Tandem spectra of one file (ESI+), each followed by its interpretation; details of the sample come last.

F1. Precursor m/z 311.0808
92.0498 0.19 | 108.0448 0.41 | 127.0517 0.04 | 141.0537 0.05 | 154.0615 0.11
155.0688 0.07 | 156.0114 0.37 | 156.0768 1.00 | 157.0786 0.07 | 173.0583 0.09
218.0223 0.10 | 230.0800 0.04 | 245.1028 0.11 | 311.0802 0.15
[M+H]+ of C12H14N4O4S, probably Sulfadimethoxine, COc1cc(NS(=O)(=O)c2ccc(N)cc2)nc(OC)n1. Class: Benzene and substituted derivatives. Confidence 0.79. RT 231 s.
Ranked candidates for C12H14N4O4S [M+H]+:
- Sulfadimethoxine, COc1cc(NS(=O)(=O)c2ccc(N)cc2)nc(OC)n1 79%
- sulphamoprine, COc1cc(OC)nc(NS(=O)(=O)c2ccc(N)cc2)n1 9%
- Sulfadoxine, COc1ncnc(NS(=O)(=O)c2ccc(N)cc2)c1OC 5%
- something else 7%
Peak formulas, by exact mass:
- 311.0802: C12H15N4O4S+ precursor
- 245.1028: C12H13N4O2+ (loss of H2O2S)
- 218.0223: C6H8N3O4S+ (loss of C6H7N)
- 156.0768: C6H10N3O2+ (loss of C6H5NO2S)
- 156.0114: C6H6NO2S+ (loss of C6H9N3O2)
- 154.0615: C6H8N3O2+ (loss of C6H7NO2S)
- 141.0537: C7H9O3+ (loss of C5H6N4OS)
- 108.0448: C6H6NO+
- 92.0498: C6H6N+

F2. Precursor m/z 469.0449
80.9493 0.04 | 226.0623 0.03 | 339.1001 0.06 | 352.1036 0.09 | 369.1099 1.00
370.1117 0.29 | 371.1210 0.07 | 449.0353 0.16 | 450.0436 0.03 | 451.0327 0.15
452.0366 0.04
Precursor loses H2O to 451.0327, HF to 449.0353. RT 269 s.

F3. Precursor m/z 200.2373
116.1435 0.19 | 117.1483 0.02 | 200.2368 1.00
The ion is C13H30N+. Class: Organonitrogen compounds. Confidence 1.00. RT 277 s.
Peak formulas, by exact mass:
- 200.2368: C13H30N+ precursor
- 116.1435: C7H18N+ (loss of C6H12)

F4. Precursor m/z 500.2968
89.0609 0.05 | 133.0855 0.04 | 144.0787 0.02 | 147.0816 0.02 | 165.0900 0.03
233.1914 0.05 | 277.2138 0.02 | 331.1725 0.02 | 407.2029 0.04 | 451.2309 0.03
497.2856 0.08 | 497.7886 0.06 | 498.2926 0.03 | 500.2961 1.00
No annotation. RT 396 s.

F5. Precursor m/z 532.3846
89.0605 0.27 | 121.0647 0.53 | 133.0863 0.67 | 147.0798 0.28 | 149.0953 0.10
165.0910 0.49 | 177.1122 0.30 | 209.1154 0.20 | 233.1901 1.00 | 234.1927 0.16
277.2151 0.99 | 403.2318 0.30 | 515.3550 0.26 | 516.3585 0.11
[M+NH4]+ of C28H50O8, probably CC(C)(C)CC(C)(C)c1ccc(OCCOCCOCCOCCOCCOCCOCCO)cc1. Confidence 0.76. RT 401 s.
Ranked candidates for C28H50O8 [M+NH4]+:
- CC(C)(C)CC(C)(C)c1ccc(OCCOCCOCCOCCOCCOCCOCCO)cc1 76%
- something else 24%
Peak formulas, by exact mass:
- 515.3550: C28H51O8+ (loss of NH3)
- 403.2318: C20H35O8+ (loss of C8H19N)
- 277.2151: C18H29O2+
- 233.1901: C16H25O+
- 209.1154: C12H17O3+
- 165.0910: C10H13O2+
- 149.0953: C10H13O+
- 147.0798: C10H11O+
- 121.0647: C8H9O+

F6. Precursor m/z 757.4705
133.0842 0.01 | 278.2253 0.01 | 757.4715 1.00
Ion formula probably C38H70NaO13+. Another ion of the same compound would help confirm this. RT 402 s.

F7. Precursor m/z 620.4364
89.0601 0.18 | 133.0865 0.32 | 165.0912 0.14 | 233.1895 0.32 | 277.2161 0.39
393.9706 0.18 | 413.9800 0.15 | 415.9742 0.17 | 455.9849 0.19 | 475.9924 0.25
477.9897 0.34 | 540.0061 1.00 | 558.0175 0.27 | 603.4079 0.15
The ion is C32H62NO10+. Some main peaks are unassigned, so the spectrum may be mixed. RT 403 s.

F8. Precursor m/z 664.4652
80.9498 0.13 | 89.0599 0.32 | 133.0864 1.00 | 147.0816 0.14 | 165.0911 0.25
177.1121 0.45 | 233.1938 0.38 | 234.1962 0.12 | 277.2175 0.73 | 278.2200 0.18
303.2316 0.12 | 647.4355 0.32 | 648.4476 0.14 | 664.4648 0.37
[M+NH4]+ of C34H62O11; best candidate, uncertain: Oxtoxynol-10, CC(C)(C)CC(C)(C)c1ccc(OCCOCCOCCOCCOCCOCCOCCOCCOCCOCCO)cc1. Class: Benzene and substituted derivatives. Confidence 0.57. RT 404 s.
Ranked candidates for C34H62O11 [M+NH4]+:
- Oxtoxynol-10, CC(C)(C)CC(C)(C)c1ccc(OCCOCCOCCOCCOCCOCCOCCOCCOCCOCCO)cc1 57%
- CCCCCCCCc1ccc(OCCOCCOCCOCCOCCOCCOCCOCCOCCOCCO)cc1 10%
- CCCCCC(C)(C)c1ccc(OCCOCCOCCOCCOCCOCCOCCOCCOCCOCCO)cc1 4%
- something else 29%
Peak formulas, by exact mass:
- 664.4648: C34H66NO11+ precursor
- 647.4355: C34H63O11+ (loss of NH3)
- 303.2316: C20H31O2+
- 277.2175: C18H29O2+
- 177.1121: C8H17O4+
- 165.0911: C10H13O2+
- 147.0816: C10H11O+
- 133.0864: C6H13O3+
- 89.0599: C4H9O2+

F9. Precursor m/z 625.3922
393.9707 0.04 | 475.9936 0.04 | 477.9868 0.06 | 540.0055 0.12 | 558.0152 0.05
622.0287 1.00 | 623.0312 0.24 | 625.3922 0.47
The ion is C32H58NaO10+. Another ion of the same compound would help confirm this. Some main peaks are unassigned, so the spectrum may be mixed. RT 405 s.

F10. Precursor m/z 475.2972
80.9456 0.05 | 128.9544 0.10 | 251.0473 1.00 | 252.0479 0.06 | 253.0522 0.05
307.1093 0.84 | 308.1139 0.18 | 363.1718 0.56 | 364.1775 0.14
Likely formula C28H43O4P ([M+H]+, ion C28H44O4P+). Confidence 0.89. RT 466 s.
Ranked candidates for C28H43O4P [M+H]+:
- bis(2,4-ditert-butylphenyl) hydrogen phosphate, CC(C)(C)c1ccc(OP(=O)(O)Oc2ccc(C(C)(C)C)cc2C(C)(C)C)c(C(C)(C)C)c1 30%
- bis(2,6-ditert-butylphenyl) hydrogen phosphate, CC(C)(C)c1cccc(C(C)(C)C)c1OP(=O)(O)Oc1c(C(C)(C)C)cccc1C(C)(C)C 7%
- CC(C)(C)CC(C)(C)c1ccc(OP(=O)(O)Oc2ccc(C(C)(C)CC(C)(C)C)cc2)cc1 4%
- bis(3,5-ditert-butylphenyl) hydrogen phosphate, CC(C)(C)c1cc(OP(=O)(O)Oc2cc(C(C)(C)C)cc(C(C)(C)C)c2)cc(C(C)(C)C)c1 3%
- something else 56%
Peak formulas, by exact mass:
- 363.1718: C20H28O4P+ (loss of C8H16)
- 307.1093: C16H20O4P+ (loss of C12H24)

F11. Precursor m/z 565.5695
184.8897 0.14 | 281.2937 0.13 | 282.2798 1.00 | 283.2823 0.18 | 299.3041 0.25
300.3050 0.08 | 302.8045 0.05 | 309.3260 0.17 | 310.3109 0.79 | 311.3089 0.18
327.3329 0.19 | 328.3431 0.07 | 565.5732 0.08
Likely N-[2-(hexadecanoylamino)ethyl]octadecanamide, CCCCCCCCCCCCCCCCCC(=O)NCCNC(=O)CCCCCCCCCCCCCCC or a close isomer (C36H72N2O2, [M+H]+). Confidence 0.73. RT 545 s.
Ranked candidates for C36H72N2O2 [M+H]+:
- N-[2-(hexadecanoylamino)ethyl]octadecanamide, CCCCCCCCCCCCCCCCCC(=O)NCCNC(=O)CCCCCCCCCCCCCCC 73%
- something else 27%
Peak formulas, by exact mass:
- 310.3109: C20H40NO+
- 309.3260: C20H41N2+
- 299.3041: C18H39N2O+
- 282.2798: C18H36NO+
- 281.2937: C18H37N2+

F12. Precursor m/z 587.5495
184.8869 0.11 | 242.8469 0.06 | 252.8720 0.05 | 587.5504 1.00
The ion is C36H72N2NaO2+. Another ion of the same compound would help confirm this. RT 549 s.

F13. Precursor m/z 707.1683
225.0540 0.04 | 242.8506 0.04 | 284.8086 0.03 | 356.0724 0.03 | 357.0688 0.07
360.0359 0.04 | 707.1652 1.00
Likely siloxane background ion. This scan alone may not settle the call. Confidence 0.93. RT 559 s.

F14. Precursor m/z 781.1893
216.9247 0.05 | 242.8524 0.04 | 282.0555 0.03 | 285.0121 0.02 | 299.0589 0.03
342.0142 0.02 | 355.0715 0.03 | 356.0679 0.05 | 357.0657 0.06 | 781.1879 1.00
Likely siloxane background ion. This scan alone may not settle the call. Confidence 0.93. RT 584 s.

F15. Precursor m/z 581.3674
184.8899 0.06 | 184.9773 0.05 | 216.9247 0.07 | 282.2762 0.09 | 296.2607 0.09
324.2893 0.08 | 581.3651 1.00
The ion is C30H54NaO9+. Another ion of the same compound would help confirm this. RT 598 s.

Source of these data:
Mass spectrometer: maXis
Study design: Fecal samples from people with HIV who use opioids and methamphetamine were profiled by untargeted metabolomics. Each sample was run with and without a buffer, alongside blanks and standard mixes. The design mainly compares the two preparations.
Method: C18 RP-UHPLC, Bruker maXis Impact
Run type: blank
Study: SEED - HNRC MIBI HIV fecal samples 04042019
